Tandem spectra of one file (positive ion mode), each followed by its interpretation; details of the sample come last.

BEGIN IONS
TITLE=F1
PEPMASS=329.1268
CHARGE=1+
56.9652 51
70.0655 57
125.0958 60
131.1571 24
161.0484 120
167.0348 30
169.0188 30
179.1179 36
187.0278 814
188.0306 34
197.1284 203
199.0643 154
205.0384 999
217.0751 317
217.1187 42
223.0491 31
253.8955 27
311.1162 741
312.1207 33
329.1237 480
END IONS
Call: Mass differences fit H2O to 311.1162. By mass alone: 70.0655 C4H8N+. Tentative formulas, best first: C13H21N4O4S+ (score 0.12, explains 87%). Eluted at 55 s.

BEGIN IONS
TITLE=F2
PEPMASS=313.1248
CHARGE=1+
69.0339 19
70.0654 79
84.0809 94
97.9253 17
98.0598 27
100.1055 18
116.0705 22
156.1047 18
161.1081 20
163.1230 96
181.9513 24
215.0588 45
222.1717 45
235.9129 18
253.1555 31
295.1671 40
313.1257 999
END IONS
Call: By mass alone: 116.0705 C5H10NO2+, 84.0809 C5H10N+, 70.0654 C4H8N+, 69.0339 C4H5O+. Eluted at 38 s.

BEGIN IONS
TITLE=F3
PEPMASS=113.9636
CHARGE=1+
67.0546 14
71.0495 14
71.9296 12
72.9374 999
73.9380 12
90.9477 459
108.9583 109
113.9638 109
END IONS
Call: Likely iron adduct ion: FeC2H4NO+. (p = 0.97). Eluted at 74 s.

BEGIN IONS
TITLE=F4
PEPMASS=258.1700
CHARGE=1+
70.0654 182 C4H8N+
74.0604 100 C3H8NO+
84.0810 383 C5H10N+
86.0602 338 C4H8NO+
98.0602 87 C5H8NO+
99.0444 130 C5H7O2+
100.0759 85 C5H10NO+
101.0597 82 C5H9O2+
116.0708 183 C5H10NO2+
123.0807 86
124.0758 92 C7H10NO+
125.0963 102
130.0863 132 C6H12NO2+
138.0919 81 C8H12NO+
146.0271 77
165.1031 103
170.1184 140 C9H16NO2+ (loss of C4H8O2)
172.0971 122 C8H14NO3+ (loss of C5H10O)
173.0121 345
179.1179 84
182.1179 88 C10H16NO2+ (loss of C3H8O2)
191.0229 274
200.1286 107 C10H18NO3+ (loss of C3H6O)
221.1288 113
222.1495 260 C13H20NO2+ (loss of 2 H2O)
239.1397 175
240.1601 338 C13H22NO3+ (loss of H2O)
258.1708 999 C13H24NO4+ (precursor)
END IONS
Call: Best ion formula, uncertain: C13H24NO4+. (p = 0.89). Eluted at 28 s.

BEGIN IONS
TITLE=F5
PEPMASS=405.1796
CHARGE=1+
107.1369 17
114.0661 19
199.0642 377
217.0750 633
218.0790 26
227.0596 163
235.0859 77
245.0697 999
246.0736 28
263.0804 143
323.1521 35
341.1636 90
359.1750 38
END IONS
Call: Tentative formulas, best first: C15H35O8P2+ (score 0.71, explains 91%); C16H29N4O6S+ (score 0.28, explains 94%). The first would be C15H34O8P2 as [M+H]+. Under C15H35O8P2+: peaks explained: 341.1636 C14H31O5P2+, 263.0804 C7H21O6P2+, 245.0697 C7H19O5P2+, 235.0859 C6H21O5P2+, 227.0596 C7H17O4P2+, 217.0750 C6H19O4P2+, 199.0642 C6H17O3P2+. Eluted at 52 s.

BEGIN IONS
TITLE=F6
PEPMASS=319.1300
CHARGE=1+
84.0810 170 C5H10N+
130.0863 65 C6H12NO2+
141.1547 36
229.0975 48 C13H13N2O2+ (loss of C3H6O3)
257.0921 90 C14H13N2O3+ (loss of C2H6O2)
301.1184 999 C16H17N2O4+ (loss of H2O)
314.9038 40
319.1281 321 C16H19N2O5+ (precursor)
END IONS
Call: Best ion formula, uncertain: C16H19N2O5+. (p = 0.81). Eluted at 70 s.

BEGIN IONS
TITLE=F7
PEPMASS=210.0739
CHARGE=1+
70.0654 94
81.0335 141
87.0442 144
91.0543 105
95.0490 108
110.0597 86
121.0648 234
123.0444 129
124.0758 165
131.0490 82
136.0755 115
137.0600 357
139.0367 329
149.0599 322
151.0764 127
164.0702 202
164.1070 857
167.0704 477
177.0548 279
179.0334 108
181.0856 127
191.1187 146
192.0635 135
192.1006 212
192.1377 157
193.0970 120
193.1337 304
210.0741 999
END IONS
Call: Best ion formula, uncertain: C8H13NNaO4+. Another ion of the same compound would help confirm this. Eluted at 31 s.

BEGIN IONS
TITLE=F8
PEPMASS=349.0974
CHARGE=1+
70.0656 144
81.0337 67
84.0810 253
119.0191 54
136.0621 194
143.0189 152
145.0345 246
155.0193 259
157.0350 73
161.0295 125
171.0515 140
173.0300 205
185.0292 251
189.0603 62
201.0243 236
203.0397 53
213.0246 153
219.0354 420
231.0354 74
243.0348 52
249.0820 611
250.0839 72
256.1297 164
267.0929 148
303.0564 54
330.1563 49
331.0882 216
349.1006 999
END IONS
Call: Mass differences fit H2O to 331.0882. By mass alone: 84.0810 C5H10N+, 81.0337 C5H5O+, 70.0656 C4H8N+. Tentative formulas, best first: C11H17N4O9+ (score 0.12, explains 78%). Eluted at 23 s.

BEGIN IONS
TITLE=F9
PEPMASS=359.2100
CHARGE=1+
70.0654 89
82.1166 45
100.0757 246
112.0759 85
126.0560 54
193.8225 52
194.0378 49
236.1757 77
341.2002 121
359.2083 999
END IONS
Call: Mass differences fit H2O to 341.2002. By mass alone: 112.0759 C6H10NO+, 100.0757 C5H10NO+, 70.0654 C4H8N+. Eluted at 64 s.

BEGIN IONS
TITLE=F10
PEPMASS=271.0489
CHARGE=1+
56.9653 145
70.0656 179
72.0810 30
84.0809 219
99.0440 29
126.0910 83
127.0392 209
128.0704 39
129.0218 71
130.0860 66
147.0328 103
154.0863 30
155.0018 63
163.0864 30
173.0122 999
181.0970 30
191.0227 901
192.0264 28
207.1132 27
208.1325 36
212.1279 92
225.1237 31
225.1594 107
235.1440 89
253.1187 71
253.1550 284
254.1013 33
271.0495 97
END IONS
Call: Likely metal adduct ion. (p = 0.67). Eluted at 29 s.

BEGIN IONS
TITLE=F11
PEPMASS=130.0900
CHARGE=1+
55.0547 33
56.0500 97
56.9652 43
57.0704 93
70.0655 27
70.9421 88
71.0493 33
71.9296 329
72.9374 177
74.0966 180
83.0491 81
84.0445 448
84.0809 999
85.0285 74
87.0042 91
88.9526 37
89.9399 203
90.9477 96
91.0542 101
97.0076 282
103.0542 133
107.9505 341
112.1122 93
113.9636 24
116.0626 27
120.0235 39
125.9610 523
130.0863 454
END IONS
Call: Unknown. Eluted at 47 s.

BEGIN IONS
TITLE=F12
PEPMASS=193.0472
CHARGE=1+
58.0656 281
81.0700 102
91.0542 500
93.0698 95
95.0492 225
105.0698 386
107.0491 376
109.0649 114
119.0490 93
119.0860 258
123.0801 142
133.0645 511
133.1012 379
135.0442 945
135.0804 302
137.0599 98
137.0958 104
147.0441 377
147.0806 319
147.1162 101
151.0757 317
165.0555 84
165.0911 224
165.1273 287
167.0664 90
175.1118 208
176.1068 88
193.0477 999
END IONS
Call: Best ion formula, uncertain: C8H10NaO4+. Eluted at 57 s.

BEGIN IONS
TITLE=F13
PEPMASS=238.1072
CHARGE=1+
61.9609 117
71.0494 223 C4H7O+
85.0648 136 C5H9O+
89.0594 133 C4H9O2+
93.0700 155 C7H9+
94.0647 145 C6H8N+
95.0493 140 C6H7O+
99.0441 289 C5H7O2+
109.1010 120 C8H13+
113.0596 156 C6H9O2+
123.0802 274
135.0802 170
137.0964 204 C9H13O+
148.9263 142
149.0974 123
151.1108 140 C10H15O+ (loss of C2HNO3)
165.0911 189 C10H13O2+ (loss of C2H3NO2)
179.0707 128 C10H11O3+ (loss of C2H5NO)
179.1064 170 C11H15O2+ (loss of CHNO2)
181.0853 132 C10H13O3+ (loss of C2H3NO)
183.1012 143 C10H15O3+ (loss of C2HNO)
193.0859 188 C11H13O3+ (loss of CH3NO)
194.0817 131 C10H12NO3+ (loss of C2H4O)
205.1337 788
222.1485 191
223.1446 999
END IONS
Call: Best ion formula, uncertain: C12H16NO4+. (p = 0.68). Eluted at 65 s.

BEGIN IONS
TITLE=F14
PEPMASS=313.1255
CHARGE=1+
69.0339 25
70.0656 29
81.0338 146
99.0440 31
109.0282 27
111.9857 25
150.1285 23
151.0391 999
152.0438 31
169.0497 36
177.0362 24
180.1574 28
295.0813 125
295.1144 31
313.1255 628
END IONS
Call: Tentative formulas, best first: C13H22NaO7+ (score 0.79, explains 72%). The first would be C13H22O7 as [M+Na]+. Under C13H22NaO7+: fragments: 151.0391 C8H7O3+, 81.0338 C5H5O+. Eluted at 70 s.

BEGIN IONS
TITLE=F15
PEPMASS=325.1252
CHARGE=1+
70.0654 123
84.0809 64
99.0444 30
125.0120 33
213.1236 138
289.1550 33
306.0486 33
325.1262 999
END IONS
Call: By mass alone: 99.0444 C5H7O2+, 84.0809 C5H10N+, 70.0654 C4H8N+. Eluted at 43 s.

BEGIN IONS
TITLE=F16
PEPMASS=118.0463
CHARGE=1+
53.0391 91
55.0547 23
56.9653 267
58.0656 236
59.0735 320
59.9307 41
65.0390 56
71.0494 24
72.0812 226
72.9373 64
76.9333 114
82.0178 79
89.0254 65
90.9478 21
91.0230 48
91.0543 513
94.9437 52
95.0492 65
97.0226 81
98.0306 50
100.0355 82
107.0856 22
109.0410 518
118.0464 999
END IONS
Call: Mass differences fit H2O to 100.0355. Eluted at 51 s.

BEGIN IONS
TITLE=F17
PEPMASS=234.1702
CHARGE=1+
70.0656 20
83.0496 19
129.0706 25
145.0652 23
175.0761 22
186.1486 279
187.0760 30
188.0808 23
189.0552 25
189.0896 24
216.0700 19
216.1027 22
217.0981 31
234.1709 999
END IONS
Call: By mass alone: 70.0656 C4H8N+. Tentative formulas, best first: C11H24NO4+ (score 0.26, explains 34%). Eluted at 43 s.

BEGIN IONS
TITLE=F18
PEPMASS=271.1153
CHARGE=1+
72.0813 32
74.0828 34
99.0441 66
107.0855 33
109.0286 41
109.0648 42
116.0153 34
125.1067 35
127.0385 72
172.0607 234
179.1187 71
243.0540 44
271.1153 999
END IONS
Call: By mass alone: 109.0648 C7H9O+, 107.0855 C8H11+, 99.0441 C5H7O2+, 72.0813 C4H10N+. Eluted at 67 s.

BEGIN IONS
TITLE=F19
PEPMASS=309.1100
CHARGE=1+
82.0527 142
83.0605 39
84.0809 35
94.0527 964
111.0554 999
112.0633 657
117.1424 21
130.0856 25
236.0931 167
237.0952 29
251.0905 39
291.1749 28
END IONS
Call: By mass alone: 111.0554 C5H7N2O+. Tentative formulas, best first: C15H13N6O2+ (score 0.09, explains 86%). Eluted at 66 s.

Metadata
Species: Homo sapiens
Mass spectrometer: Q Exactive
Treatment: sleep restriction/sleep loss
Method: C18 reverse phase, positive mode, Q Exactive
Extract: ethanol-water (9:1)
Material: stool
Time: visit 1
Study: ONR Primary - Stool
Repository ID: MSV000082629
